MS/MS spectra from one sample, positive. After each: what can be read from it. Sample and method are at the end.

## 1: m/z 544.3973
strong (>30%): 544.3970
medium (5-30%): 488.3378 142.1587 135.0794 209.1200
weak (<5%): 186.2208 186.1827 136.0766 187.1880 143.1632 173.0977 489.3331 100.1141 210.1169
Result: Mass differences fit C4H8 to 488.3378. Low-mass fragments fit 142.1587 C9H20N+. It comes off at 396 s.

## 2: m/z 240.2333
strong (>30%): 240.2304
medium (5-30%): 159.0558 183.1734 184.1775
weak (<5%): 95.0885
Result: Ion formula probably C15H30NO+. This scan alone may not settle the call. It comes off at 376 s.

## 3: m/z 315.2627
strong (>30%): 212.2000 [C13H26NO+]
medium (5-30%): 155.1424 [C10H19O+] 213.2032
weak (<5%): 137.1338 95.0876
Result: [M+H]+ of C17H34N2O3; best candidate, uncertain: 2-[3-(decanoylamino)propyl-dimethylazaniumyl]acetate, CCCCCCCCCC(=O)NCCC[N+](C)(C)CC(=O)[O-]. (p = 0.54). It comes off at 328 s.
Possible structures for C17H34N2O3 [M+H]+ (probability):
2-[3-(decanoylamino)propyl-dimethylazaniumyl]acetate, CCCCCCCCCC(=O)NCCC[N+](C)(C)CC(=O)[O-], p=0.54
not listed, p=0.46

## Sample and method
Source given for the study: Homo sapiens
Acquired on: maXis
Preparation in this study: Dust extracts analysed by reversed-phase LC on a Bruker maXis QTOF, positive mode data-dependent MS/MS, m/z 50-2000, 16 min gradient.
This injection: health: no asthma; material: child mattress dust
Project: Mattress Dust
MassIVE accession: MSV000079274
